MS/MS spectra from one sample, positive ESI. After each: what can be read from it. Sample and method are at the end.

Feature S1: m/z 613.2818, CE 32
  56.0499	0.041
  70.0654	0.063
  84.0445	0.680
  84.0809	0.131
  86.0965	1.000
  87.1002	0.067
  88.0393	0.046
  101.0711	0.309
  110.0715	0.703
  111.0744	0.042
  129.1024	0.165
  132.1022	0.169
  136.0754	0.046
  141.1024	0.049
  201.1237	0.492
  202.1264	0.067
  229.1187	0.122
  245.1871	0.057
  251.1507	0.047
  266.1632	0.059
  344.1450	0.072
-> Small ions: 132.1022 C6H14NO2+, 129.1024 C6H13N2O+, 110.0715 C5H8N3+, 101.0711 C4H9N2O+, 86.0965 C5H12N+, 84.0809 C5H10N+, 84.0445 C4H6NO+, 70.0654 C4H8N+. Often a marker: 110.0715 (histidine immonium), 86.0965 (leucine or isoleucine immonium), 84.0445 (glutamate or glutamine fragment); isomers are possible. The spectrum may be mixed. RT = 6.8 min

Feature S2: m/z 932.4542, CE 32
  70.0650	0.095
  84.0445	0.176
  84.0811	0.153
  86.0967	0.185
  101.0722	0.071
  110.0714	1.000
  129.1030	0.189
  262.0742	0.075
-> Small ions: 110.0714 C5H8N3+, 86.0967 C5H12N+, 84.0811 C5H10N+, 84.0445 C4H6NO+, 70.0650 C4H8N+. Often a marker: 110.0714 (histidine immonium), 86.0967 (leucine or isoleucine immonium), 84.0811 (lysine or pipecolate immonium); isomers are possible. RT = 6.8 min

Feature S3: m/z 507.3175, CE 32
  83.0604	0.078 = C4H7N2+
  95.0605	0.121 = C5H7N2+
  110.0714	1.000 = C5H8N3+
  111.0748	0.246
  112.0870	0.074 = C5H10N3+
  156.0769	0.303 = C6H10N3O2+
  157.0793	0.088
  443.2734	0.061
  461.2839	0.427
  463.3057	0.060
  489.2790	0.050
-> Best ion formula, uncertain: C26H43N4O6+. This ion alone may not settle the call. Confidence 0.83. The spectrum may be mixed. RT = 6.8 min

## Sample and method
Organism: Homo sapiens
Acquired on: Thermo Q Exactive HF-X Orbitrap
Preparation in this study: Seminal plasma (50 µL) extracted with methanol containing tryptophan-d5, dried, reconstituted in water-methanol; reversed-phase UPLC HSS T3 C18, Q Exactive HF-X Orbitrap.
Material: seminal plasma
Birth outcome: Live birth
Clinical group: low semen quality
Sample: seminal quality: LSQ
Project: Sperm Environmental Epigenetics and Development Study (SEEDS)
